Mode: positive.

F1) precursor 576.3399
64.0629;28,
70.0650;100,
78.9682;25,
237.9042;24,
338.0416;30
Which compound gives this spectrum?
Tentative composition C29H46N5O7+. A better scan would help confirm this. Retention 4.0 min. Collision energy 50.

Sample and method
Acquired on: Thermo Orbitrap Exploris 240
Sample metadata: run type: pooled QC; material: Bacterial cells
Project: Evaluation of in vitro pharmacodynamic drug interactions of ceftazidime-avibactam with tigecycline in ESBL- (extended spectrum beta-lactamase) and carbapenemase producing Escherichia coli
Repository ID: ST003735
